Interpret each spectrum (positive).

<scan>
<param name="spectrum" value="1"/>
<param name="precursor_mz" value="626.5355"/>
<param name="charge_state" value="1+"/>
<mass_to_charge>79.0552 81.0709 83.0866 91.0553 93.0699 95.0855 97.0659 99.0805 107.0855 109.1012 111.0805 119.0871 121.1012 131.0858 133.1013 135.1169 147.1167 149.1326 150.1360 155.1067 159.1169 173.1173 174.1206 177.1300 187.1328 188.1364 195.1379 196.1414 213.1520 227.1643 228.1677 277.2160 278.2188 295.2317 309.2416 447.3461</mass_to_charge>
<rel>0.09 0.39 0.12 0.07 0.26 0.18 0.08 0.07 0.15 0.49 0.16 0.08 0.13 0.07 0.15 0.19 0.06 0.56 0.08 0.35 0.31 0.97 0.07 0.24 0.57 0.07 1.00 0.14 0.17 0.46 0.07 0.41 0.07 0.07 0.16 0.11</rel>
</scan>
C37H72NO6+; most likely C37H68O6 as [M+NH4]+. No structure assigned. Estimated probability 0.77. Elutes at 6.8 min.
Annotated peaks: m/z 309.2416 C19H33O3+; m/z 277.2160 C18H29O2+; m/z 227.1643 C13H23O3+; m/z 213.1520 C15H19N+•; m/z 195.1379 C12H19O2+; m/z 187.1328 C10H19O3+; m/z 173.1173 C9H17O3+; m/z 159.1169 C12H15+; m/z 155.1067 C9H15O2+; m/z 149.1326 C11H17+; m/z 147.1167 C11H15+; m/z 135.1169 C10H15+; m/z 133.1013 C10H13+; m/z 131.0858 C10H11+; m/z 121.1012 C9H13+; m/z 111.0805 C7H11O+; m/z 109.1012 C8H13+; m/z 107.0855 C8H11+; m/z 99.0805 C6H11O+; m/z 95.0855 C7H11+; m/z 93.0699 C7H9+; m/z 81.0709 C6H9+; m/z 79.0552 C6H7+

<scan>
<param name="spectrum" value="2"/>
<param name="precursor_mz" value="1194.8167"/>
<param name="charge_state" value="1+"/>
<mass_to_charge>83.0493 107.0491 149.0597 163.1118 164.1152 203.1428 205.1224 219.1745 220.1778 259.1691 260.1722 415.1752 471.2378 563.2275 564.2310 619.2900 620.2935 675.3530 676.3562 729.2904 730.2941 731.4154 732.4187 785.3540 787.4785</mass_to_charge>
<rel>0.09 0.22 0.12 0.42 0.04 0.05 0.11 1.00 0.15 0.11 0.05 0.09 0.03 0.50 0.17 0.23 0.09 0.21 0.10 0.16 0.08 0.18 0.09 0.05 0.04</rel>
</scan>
Likely Antioxidant 1010, CC(C)(C)c1cc(CCC(=O)OCC(COC(=O)CCc2cc(C(C)(C)C)c(O)c(C(C)(C)C)c2)(COC(=O)CCc2cc(C(C)(C)C)c(O)c(C(C)(C)C)c2)COC(=O)CCc2cc(C(C)(C)C)c(O)c(C(C)(C)C)c2)cc(C(C)(C)C)c1O (C73H108O12, [M+NH4]+). Estimated probability 0.84. Elutes at 6.8 min.
Ranked candidates for C73H108O12 [M+NH4]+: 0.84 Antioxidant 1010, CC(C)(C)c1cc(CCC(=O)OCC(COC(=O)CCc2cc(C(C)(C)C)c(O)c(C(C)(C)C)c2)(COC(=O)CCc2cc(C(C)(C)C)c(O)c(C(C)(C)C)c2)COC(=O)CCc2cc(C(C)(C)C)c(O)c(C(C)(C)C)c2)cc(C(C)(C)C)c1O; 0.16 not listed
Annotated peaks: m/z 785.3540 C45H53O12+; m/z 731.4154 C44H59O9+; m/z 729.2904 C41H45O12+; m/z 675.3530 C40H51O9+; m/z 415.1752 C23H27O7+; m/z 259.1691 C17H23O2+; m/z 219.1745 C15H23O+; m/z 205.1224 C13H17O2+; m/z 203.1428 C14H19O+; m/z 163.1118 C11H15O+; m/z 149.0597 C9H9O2+; m/z 107.0491 C7H7O+ hydroxybenzyl; m/z 83.0493 C5H7O+

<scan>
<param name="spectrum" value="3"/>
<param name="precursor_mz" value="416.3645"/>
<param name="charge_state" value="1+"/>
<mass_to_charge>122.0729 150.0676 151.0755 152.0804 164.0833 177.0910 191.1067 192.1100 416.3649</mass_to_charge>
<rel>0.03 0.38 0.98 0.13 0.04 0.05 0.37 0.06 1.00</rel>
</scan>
Formula candidates: C24H51NO2P+ (score 0.09, explains 83%). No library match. Elutes at 6.9 min.

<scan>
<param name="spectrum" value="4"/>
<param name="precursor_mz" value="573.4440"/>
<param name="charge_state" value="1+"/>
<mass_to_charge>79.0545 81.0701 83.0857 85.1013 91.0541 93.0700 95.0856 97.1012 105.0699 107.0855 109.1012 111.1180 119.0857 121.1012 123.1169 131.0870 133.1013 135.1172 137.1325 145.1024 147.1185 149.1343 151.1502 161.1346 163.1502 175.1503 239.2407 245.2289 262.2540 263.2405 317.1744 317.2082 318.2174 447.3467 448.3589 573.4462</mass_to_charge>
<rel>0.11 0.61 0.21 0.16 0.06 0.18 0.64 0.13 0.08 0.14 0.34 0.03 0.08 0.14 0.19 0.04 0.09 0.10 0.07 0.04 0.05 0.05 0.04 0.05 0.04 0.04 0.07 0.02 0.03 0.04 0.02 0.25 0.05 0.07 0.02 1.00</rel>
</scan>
Fragments with one fitting formula: 137.1325 C10H17+, 135.1172 C10H15+, 133.1013 C10H13+, 123.1169 C9H15+, 121.1012 C9H13+, 119.0857 C9H11+, 109.1012 C8H13+, 107.0855 C8H11+, 105.0699 C8H9+, 97.1012 C7H13+, 95.0856 C7H11+, 93.0700 C7H9+, 91.0541 C7H7+, 85.1013 C6H13+, 83.0857 C6H11+, 81.0701 C6H9+, 79.0545 C6H7+. Formula candidates: C43H57+ (score 0.18, explains 87%). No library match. Elutes at 6.9 min.

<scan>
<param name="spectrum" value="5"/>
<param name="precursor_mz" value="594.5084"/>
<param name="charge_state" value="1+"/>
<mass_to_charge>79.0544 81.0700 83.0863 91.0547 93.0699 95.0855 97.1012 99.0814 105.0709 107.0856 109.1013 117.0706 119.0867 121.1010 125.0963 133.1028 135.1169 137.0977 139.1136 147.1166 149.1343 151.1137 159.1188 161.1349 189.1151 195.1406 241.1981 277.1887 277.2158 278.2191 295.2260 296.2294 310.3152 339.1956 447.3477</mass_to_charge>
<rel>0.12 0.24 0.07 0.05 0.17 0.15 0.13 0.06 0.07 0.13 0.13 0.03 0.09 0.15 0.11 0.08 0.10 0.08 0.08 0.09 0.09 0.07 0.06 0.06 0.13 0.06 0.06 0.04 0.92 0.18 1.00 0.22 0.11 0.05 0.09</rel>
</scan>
C36H68NO5+; most likely C36H64O5 as [M+NH4]+. No structure assigned. Estimated probability 0.90. Elutes at 6.9 min.
Annotated peaks: m/z 295.2260 C18H31O3+; m/z 277.2158 C18H29O2+; m/z 189.1151 C12H15NO+•; m/z 147.1166 C11H15+; m/z 135.1169 C10H15+; m/z 125.0963 C8H13O+; m/z 121.1010 C9H13+; m/z 109.1013 C8H13+; m/z 107.0856 C8H11+; m/z 99.0814 C6H11O+; m/z 97.1012 C7H13+; m/z 95.0855 C7H11+; m/z 93.0699 C7H9+; m/z 91.0547 C7H7+; m/z 83.0863 C6H11+; m/z 81.0700 C6H9+; m/z 79.0544 C6H7+

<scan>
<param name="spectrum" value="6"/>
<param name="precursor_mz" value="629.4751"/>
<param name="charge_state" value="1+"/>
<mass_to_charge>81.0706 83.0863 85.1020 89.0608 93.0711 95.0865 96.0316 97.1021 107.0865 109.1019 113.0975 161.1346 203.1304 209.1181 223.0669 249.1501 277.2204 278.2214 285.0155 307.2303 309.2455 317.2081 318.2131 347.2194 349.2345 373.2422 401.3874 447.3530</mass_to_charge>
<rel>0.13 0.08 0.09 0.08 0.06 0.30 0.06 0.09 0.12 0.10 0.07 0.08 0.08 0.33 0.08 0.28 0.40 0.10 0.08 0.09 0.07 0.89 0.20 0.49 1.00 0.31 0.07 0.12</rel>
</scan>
Tentative composition C37H66NaO6+. Estimated probability 0.51. Elutes at 6.9 min.
Annotated peaks: m/z 349.2345 C19H34NaO4+; m/z 347.2194 C19H32NaO4+; m/z 317.2081 C18H30NaO3+; m/z 209.1181 C12H17O3+; m/z 109.1019 C8H13+; m/z 107.0865 C8H11+; m/z 97.1021 C7H13+; m/z 95.0865 C7H11+; m/z 85.1020 C6H13+; m/z 83.0863 C6H11+; m/z 81.0706 C6H9+

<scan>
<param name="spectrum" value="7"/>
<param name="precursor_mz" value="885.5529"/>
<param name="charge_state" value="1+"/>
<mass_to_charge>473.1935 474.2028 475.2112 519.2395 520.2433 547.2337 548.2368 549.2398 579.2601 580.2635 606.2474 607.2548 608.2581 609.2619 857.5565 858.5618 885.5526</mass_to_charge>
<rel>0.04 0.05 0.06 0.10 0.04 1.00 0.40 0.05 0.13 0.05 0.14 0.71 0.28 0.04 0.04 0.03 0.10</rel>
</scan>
C55H73N4O6+; most likely C55H72N4O6 as [M+H]+. No structure assigned. Estimated probability 0.89. Elutes at 6.9 min.
Ranked candidates for C55H72N4O6 [M+H]+: 0.30 C=CC1=C(C)C2=NC1=CC1=NC(=C(CC)C1=CO)C=c1[nH]c3c(c1C)C(=O)C(C(=O)OC)C=3C1=NC(=C2)C(C)C1CCC(=O)OCC=C(C)CCCC(C)CCCC(C)CCCC(C)C; 0.07 C=CC1=C(C)C2=NC1=CC1=NC(=CC3=NC4=C(C5=NC(=C2)C(C)C5CCC(=O)OCC=C(C)CCCC(C)CCCC(C)CCCC(C)C)C(O)(C(=O)OC)C(=O)C4=C3C)C(CC)=C1C; 0.04 C=CC1=C2C=C3N=C(C=c4[nH]c5c(c4C)C(=O)C(C(=O)OC)C=5C4=NC(=CC(=N2)C1=CO)C(C)C4CCC(=O)OCC=C(C)CCCC(C)CCCC(C)CCCC(C)C)C(CC)=C3C; 0.59 not listed
Annotated peaks: m/z 885.5526 precursor; m/z 607.2548 C35H35N4O6+; m/z 606.2474 C35H34N4O6+•; m/z 579.2601 C34H35N4O5+; m/z 547.2337 C33H31N4O4+; m/z 519.2395 C32H31N4O3+; m/z 474.2028 C27H28N3O5+

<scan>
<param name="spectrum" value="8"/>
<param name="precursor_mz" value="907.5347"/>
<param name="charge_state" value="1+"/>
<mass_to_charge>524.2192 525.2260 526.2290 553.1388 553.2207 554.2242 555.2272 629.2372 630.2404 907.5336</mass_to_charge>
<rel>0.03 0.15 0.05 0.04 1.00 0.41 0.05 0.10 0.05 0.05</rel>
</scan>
Tentative composition C55H72N4NaO6+. Estimated probability 0.51. Elutes at 6.9 min.
Ranked candidates for C55H72N4O6 [M+Na]+: 0.13 Pheophytin-b, C=Cc1c(C)c2cc3nc(c4c5[nH]c(cc6nc(cc1[nH]2)C(C=O)=C6CC)c(C)c5C(=O)C4C(=O)OC)C(CCC(=O)OCC=C(C)CCCC(C)CCCC(C)CCCC(C)C)C3C; 0.87 not listed

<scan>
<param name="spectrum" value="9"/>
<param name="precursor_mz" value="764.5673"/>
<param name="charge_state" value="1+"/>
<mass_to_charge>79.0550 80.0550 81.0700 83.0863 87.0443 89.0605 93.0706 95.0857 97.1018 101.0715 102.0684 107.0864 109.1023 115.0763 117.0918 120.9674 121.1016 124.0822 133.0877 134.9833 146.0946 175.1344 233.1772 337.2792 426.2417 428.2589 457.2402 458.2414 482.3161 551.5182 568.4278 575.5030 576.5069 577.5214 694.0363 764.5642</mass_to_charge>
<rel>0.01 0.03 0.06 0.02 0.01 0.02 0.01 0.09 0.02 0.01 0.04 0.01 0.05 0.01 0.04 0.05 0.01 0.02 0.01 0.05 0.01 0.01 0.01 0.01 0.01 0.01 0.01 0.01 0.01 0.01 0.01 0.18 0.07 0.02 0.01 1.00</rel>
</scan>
Tentatively the lipid HexCer 36:2;O3 (C42H79NO9, [M+Na]+). A better scan would help confirm this. Estimated probability 0.64. Elutes at 6.9 min.
Annotated peaks: m/z 764.5642 precursor; m/z 577.5214 C37H69O4+; m/z 457.2402 C21H38NaO9+; m/z 146.0946 C8H13NNa+; m/z 121.1016 C9H13+; m/z 117.0918 C6H13O2+; m/z 115.0763 C6H11O2+; m/z 107.0864 C8H11+; m/z 97.1018 C7H13+; m/z 95.0857 C7H11+; m/z 93.0706 C7H9+; m/z 87.0443 C4H7O2+; m/z 83.0863 C6H11+; m/z 81.0700 C6H9+; m/z 79.0550 C6H7+

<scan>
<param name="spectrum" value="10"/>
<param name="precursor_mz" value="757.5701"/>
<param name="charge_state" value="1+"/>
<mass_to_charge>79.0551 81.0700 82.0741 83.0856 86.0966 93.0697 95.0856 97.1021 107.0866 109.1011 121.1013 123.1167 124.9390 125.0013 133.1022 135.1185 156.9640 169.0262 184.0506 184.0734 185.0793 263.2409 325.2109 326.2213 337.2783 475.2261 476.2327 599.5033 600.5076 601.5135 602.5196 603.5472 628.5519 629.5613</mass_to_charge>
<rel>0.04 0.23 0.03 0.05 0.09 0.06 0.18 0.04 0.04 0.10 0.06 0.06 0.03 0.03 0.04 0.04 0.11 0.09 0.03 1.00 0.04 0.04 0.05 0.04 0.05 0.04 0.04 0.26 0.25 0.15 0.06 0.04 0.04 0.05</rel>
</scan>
Fragments with one fitting formula: 123.1167 C9H15+, 121.1013 C9H13+, 109.1011 C8H13+, 95.0856 C7H11+, 93.0697 C7H9+, 86.0966 C5H12N+, 83.0856 C6H11+, 81.0700 C6H9+. No confident formula. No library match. Elutes at 6.9 min.

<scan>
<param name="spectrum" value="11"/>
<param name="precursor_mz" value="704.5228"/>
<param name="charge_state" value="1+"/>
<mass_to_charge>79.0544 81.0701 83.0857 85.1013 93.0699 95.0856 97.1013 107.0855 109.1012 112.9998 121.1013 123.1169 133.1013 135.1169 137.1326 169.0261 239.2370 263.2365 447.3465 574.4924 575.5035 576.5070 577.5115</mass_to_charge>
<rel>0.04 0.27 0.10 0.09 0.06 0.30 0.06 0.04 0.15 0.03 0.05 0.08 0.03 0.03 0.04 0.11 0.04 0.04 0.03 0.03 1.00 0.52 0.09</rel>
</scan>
C38H75NO8P+; most likely C38H71O8P as [M+NH4]+. No structure assigned. Estimated probability 0.97. Elutes at 6.9 min.
Ranked candidates for C38H71O8P [M+NH4]+: 0.30 CCCCCC=CCC=CCCCCCCCC(=O)OC(COC(=O)CCCCCCCCCCCCCCC)COP(=O)(O)OC; 0.04 CCCCCC=CCC=CCCCCCCCC(=O)OCC(COP(=O)(O)OC)OC(=O)CCCCCCCCCCCCCCC (in silico); 0.66 not listed
Annotated peaks: m/z 575.5035 C37H67O4+; m/z 263.2365 C18H31O+; m/z 169.0261 C4H10O5P+; m/z 123.1169 C9H15+; m/z 121.1013 C9H13+; m/z 109.1012 C8H13+; m/z 97.1013 C7H13+; m/z 95.0856 C7H11+; m/z 93.0699 C7H9+; m/z 85.1013 C6H13+; m/z 83.0857 C6H11+; m/z 81.0701 C6H9+; m/z 79.0544 C6H7+

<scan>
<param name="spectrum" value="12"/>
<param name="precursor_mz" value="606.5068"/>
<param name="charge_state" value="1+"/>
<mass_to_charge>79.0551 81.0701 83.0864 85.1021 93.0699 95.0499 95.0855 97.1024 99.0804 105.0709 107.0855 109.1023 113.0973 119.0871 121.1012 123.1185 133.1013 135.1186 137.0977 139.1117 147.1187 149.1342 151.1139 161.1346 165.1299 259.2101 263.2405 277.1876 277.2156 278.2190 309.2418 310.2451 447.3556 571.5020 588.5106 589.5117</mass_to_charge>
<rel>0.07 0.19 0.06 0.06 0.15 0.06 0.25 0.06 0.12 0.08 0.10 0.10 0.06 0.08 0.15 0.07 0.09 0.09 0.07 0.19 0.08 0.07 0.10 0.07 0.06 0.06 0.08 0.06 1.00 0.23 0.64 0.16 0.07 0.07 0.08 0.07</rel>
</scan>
C37H68NO5+; most likely C37H64O5 as [M+NH4]+. No structure assigned. Class: Glycerolipids. Estimated probability 0.80. Elutes at 6.9 min.
Annotated peaks: m/z 309.2418 C19H33O3+; m/z 277.2156 C18H29O2+; m/z 139.1117 C9H15O+; m/z 133.1013 C10H13+; m/z 121.1012 C9H13+; m/z 107.0855 C8H11+; m/z 105.0709 C8H9+; m/z 99.0804 C6H11O+; m/z 95.0855 C7H11+; m/z 95.0499 C6H7O+; m/z 93.0699 C7H9+; m/z 85.1021 C6H13+; m/z 83.0864 C6H11+; m/z 81.0701 C6H9+; m/z 79.0551 C6H7+

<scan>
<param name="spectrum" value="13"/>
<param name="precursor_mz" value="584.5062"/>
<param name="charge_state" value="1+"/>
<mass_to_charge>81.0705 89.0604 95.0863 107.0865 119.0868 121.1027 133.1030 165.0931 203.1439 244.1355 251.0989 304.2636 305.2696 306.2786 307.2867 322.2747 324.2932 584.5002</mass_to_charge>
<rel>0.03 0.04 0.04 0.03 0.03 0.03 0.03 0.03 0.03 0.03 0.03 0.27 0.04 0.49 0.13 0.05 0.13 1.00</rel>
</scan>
C38H66NO3+; most likely C38H65NO3 as [M+H]+. No structure assigned. Class: Fatty Acyls. Estimated probability 0.81. Elutes at 6.9 min.
Ranked candidates for C38H65NO3 [M+H]+: 0.11 CCC=CCC=CCC=CCCCCCCCC(=O)NCCOC(=O)CCCCCCCC=CCC=CCCCCC (in silico); 0.89 not listed
Annotated peaks: m/z 584.5002 precursor; m/z 322.2747 C20H36NO2+; m/z 306.2786 C20H36NO+; m/z 304.2636 C20H34NO+; m/z 203.1439 C14H19O+; m/z 107.0865 C8H11+; m/z 95.0863 C7H11+; m/z 81.0705 C6H9+

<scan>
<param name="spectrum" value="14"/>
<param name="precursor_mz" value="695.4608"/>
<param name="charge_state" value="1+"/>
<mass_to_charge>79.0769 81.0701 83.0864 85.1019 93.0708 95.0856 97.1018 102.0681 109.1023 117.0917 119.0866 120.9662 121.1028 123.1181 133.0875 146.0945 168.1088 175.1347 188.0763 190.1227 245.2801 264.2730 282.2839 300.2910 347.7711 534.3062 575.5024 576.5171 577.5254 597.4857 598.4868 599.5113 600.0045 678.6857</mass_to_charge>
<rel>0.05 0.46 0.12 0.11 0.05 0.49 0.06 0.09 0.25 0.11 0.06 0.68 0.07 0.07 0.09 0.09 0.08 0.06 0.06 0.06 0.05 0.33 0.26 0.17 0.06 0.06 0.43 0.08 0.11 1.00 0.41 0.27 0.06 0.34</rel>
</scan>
C37H69NaO8P+; most likely C37H69O8P as [M+Na]+. No structure assigned. Elutes at 6.9 min.

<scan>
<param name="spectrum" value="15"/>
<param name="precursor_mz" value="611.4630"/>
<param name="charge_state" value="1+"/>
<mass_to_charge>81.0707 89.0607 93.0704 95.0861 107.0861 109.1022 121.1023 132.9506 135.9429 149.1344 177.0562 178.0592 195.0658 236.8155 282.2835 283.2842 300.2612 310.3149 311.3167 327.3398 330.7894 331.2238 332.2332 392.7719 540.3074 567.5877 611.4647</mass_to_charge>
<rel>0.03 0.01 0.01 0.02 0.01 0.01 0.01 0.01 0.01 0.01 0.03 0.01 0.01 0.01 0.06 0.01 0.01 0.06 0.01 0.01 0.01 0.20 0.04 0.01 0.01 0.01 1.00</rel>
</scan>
Tentative composition C37H64NaO5+. Elutes at 6.9 min.
Annotated peaks: m/z 611.4647 precursor; m/z 331.2238 C19H32NaO3+; m/z 109.1022 C8H13+; m/z 95.0861 C7H11+; m/z 81.0707 C6H9+

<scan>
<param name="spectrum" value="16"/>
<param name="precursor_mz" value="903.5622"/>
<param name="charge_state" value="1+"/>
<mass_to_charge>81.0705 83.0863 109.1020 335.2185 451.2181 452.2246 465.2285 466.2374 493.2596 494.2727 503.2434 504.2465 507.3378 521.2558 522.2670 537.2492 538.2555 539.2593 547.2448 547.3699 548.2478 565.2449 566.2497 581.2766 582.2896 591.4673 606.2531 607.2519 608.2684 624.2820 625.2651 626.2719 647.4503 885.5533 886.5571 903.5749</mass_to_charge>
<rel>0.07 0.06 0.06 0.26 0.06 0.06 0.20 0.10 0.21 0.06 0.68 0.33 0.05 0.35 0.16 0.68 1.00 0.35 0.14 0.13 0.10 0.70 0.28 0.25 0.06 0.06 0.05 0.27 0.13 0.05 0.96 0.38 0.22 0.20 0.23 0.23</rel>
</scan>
Tentative composition C55H75N4O7+. A better scan would help confirm this. Estimated probability 0.73. Elutes at 7.0 min.
Ranked candidates for C55H74N4O7 [M+H]+: 0.07 C=Cc1c(C)c2cc3nc(c4c5nc(cc6[nH]c(cc1[nH]2)c(C)c6CC)C(C)=C5C(=O)OC4(O)C(=O)OC)C(CCC(=O)OCC=C(C)CCCC(C)CCCC(C)CCCC(C)C)C3C; 0.04 CCC1=C(C)C2=NC1=CC1=C(C)C3=C(O)C(O)(C(=O)OC)C(=C4NC(=CC5=NC(=C2)C(C(C)=O)=C5C)C(C)C4CCC(=O)OCC=C(C)CCCC(C)CCCC(C)CCCC(C)C)C3=N1; 0.89 not listed
Annotated peaks: m/z 886.5571 C55H74N4O6+•; m/z 885.5533 C55H73N4O6+; m/z 626.2719 C35H38N4O7+•; m/z 625.2651 C35H37N4O7+; m/z 607.2519 C35H35N4O6+; m/z 581.2766 C34H37N4O5+; m/z 565.2449 C33H33N4O5+; m/z 547.3699 C38H47N2O+; m/z 538.2555 C29H36N3O7+; m/z 537.2492 C32H33N4O4+; m/z 507.3378 C35H43N2O+; m/z 466.2374 C31H32NO3+; m/z 335.2185 C15H31N2O6+; m/z 109.1020 C8H13+; m/z 83.0863 C6H11+; m/z 81.0705 C6H9+

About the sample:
Species: Zea mays
Instrument: Q-Exactive
Preparation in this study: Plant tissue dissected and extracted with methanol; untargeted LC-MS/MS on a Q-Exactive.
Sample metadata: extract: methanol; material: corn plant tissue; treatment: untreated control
Project: Corn-Bacillus Interaction V
Repository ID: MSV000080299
